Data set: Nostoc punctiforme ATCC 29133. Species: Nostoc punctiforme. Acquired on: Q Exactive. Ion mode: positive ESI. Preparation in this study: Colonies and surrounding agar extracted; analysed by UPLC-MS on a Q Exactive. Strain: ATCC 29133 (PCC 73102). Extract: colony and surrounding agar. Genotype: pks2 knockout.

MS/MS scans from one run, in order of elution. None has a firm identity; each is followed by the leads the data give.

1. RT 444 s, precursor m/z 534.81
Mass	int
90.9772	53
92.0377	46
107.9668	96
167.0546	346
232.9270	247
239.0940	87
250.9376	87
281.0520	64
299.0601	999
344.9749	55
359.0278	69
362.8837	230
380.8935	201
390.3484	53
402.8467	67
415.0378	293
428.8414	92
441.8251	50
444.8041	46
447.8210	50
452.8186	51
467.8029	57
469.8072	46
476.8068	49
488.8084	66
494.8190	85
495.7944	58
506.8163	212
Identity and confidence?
Likely inorganic or metal-containing ion.

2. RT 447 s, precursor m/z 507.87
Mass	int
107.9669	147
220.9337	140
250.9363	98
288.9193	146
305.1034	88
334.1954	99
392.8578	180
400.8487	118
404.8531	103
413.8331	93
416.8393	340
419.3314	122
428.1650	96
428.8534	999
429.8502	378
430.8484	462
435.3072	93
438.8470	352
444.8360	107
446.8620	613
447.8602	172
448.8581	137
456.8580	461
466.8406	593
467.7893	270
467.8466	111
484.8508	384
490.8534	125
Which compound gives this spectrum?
Likely inorganic or metal-containing ion.

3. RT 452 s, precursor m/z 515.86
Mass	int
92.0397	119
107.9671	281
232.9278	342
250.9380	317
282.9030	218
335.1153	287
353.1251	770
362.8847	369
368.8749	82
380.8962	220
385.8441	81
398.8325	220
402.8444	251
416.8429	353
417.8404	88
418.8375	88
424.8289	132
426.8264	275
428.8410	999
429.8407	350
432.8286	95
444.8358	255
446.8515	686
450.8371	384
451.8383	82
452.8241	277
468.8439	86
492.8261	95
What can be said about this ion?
Likely inorganic or metal-containing ion.

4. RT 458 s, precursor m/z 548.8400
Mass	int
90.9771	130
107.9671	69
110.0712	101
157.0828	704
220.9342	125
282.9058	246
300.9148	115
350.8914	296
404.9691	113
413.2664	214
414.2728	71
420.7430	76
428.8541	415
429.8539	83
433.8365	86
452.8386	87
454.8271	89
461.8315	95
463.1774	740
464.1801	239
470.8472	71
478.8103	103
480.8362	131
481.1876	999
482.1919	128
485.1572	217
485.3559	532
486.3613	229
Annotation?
Likely inorganic or metal-containing ion. This scan alone may not settle the call.

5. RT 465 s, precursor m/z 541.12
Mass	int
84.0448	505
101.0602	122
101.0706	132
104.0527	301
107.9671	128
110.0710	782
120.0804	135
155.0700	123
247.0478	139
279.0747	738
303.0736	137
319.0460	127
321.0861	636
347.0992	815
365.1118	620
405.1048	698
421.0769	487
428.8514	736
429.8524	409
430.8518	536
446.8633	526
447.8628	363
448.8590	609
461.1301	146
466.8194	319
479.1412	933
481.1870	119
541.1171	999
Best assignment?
Fragments with one fitting formula: 120.0804 C8H10N+, 110.0710 C5H8N3+, 101.0706 C4H9N2O+, 101.0602 C5H9O2+, 84.0448 C4H6NO+.

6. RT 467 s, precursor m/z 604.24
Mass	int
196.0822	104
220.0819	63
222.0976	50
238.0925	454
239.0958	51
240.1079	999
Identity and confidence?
Not annotated.

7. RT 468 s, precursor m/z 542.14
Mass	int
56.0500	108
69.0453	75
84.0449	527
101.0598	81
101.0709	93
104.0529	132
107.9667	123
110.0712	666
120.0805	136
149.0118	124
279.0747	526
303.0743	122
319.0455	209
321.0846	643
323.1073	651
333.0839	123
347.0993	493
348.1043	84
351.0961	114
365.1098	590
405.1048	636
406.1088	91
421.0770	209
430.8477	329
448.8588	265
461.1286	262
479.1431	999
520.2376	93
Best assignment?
Fragments with one fitting formula: 120.0805 C8H10N+, 110.0712 C5H8N3+, 101.0709 C4H9N2O+, 84.0449 C4H6NO+, 69.0453 C3H5N2+, 56.0500 C3H6N+.

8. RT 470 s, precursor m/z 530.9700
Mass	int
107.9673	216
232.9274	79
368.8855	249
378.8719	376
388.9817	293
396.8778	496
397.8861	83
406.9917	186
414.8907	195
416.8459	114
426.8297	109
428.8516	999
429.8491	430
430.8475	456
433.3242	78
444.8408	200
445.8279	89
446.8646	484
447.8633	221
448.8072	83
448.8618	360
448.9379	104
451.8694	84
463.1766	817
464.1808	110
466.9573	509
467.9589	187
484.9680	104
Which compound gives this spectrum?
Likely inorganic or metal-containing ion.

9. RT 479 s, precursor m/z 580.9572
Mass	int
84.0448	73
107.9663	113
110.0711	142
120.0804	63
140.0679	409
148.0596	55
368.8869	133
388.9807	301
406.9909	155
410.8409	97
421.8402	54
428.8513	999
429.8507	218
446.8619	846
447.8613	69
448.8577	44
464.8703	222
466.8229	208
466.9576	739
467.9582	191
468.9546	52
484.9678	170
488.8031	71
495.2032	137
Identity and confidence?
Likely inorganic or metal-containing ion.

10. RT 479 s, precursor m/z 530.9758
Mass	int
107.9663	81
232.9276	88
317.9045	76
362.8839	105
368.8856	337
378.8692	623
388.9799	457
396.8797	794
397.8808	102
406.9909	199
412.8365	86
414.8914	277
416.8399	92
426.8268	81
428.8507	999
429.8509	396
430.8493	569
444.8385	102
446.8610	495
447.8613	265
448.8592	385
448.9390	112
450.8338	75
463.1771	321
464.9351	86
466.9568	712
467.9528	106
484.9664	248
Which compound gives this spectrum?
Likely inorganic or metal-containing ion.

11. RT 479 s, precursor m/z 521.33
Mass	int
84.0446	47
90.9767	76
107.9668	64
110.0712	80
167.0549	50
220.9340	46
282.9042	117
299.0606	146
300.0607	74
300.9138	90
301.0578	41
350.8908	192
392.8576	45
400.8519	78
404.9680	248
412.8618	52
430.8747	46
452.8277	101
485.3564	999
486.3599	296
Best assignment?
Fragments with one fitting formula: 110.0712 C5H8N3+.

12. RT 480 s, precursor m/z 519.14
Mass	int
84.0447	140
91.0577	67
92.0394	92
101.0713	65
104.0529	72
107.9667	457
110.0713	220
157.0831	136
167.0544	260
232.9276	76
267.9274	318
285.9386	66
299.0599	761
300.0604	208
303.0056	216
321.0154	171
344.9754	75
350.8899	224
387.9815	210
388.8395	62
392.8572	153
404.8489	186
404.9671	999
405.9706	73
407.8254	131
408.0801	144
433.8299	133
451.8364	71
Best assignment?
Likely siloxane background ion. This scan alone may not settle the call.

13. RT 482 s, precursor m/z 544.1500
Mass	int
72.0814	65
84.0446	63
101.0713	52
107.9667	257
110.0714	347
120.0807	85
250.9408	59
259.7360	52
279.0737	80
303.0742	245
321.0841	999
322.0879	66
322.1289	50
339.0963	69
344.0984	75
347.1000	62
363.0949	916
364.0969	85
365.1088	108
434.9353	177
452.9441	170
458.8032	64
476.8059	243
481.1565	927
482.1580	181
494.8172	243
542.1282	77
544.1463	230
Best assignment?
Fragments with one fitting formula: 120.0807 C8H10N+, 110.0714 C5H8N3+, 101.0713 C4H9N2O+, 84.0446 C4H6NO+, 72.0814 C4H10N+.

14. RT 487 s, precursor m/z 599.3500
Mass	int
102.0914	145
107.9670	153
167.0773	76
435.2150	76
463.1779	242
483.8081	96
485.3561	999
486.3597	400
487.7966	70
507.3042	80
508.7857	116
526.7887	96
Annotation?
Unknown.

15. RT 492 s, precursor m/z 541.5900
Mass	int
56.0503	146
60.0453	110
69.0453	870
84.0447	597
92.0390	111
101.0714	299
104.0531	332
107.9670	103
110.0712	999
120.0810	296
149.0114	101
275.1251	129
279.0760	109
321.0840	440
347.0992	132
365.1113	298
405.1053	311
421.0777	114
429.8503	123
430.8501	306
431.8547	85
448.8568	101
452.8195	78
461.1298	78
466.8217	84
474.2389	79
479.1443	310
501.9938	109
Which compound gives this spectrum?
Fragments with one fitting formula: 120.0810 C8H10N+, 110.0712 C5H8N3+, 101.0714 C4H9N2O+, 84.0447 C4H6NO+, 69.0453 C3H5N2+, 60.0453 C2H6NO+, 56.0503 C3H6N+.

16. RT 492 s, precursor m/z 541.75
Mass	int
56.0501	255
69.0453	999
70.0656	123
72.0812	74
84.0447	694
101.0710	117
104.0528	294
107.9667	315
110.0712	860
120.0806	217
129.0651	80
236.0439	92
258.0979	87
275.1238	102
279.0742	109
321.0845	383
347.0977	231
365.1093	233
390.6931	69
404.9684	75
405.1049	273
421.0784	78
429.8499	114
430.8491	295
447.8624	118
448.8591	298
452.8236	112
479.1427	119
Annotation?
Fragments with one fitting formula: 120.0806 C8H10N+, 110.0712 C5H8N3+, 101.0710 C4H9N2O+, 84.0447 C4H6NO+, 72.0812 C4H10N+, 70.0656 C4H8N+, 69.0453 C3H5N2+, 56.0501 C3H6N+.

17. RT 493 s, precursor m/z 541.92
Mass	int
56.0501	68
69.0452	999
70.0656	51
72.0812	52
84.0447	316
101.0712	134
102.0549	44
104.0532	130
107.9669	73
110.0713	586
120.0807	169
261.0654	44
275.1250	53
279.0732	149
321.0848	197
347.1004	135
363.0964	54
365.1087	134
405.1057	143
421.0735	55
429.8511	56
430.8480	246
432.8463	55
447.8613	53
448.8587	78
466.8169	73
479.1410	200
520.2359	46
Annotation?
Fragments with one fitting formula: 120.0807 C8H10N+, 110.0713 C5H8N3+, 101.0712 C4H9N2O+, 84.0447 C4H6NO+, 72.0812 C4H10N+, 70.0656 C4H8N+, 69.0452 C3H5N2+, 56.0501 C3H6N+.

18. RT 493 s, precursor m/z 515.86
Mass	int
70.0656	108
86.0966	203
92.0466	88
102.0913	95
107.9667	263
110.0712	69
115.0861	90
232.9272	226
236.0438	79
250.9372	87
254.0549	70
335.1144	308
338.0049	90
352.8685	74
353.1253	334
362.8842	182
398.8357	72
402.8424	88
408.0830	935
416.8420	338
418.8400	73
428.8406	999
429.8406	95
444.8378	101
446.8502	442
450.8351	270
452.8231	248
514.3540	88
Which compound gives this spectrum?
Likely inorganic or metal-containing ion. This scan alone may not settle the call.

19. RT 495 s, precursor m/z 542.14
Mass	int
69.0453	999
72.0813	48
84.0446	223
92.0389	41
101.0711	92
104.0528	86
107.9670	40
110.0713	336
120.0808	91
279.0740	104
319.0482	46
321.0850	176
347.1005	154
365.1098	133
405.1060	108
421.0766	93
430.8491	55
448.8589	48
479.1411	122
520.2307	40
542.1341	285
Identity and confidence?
Fragments with one fitting formula: 120.0808 C8H10N+, 110.0713 C5H8N3+, 101.0711 C4H9N2O+, 84.0446 C4H6NO+, 69.0453 C3H5N2+.
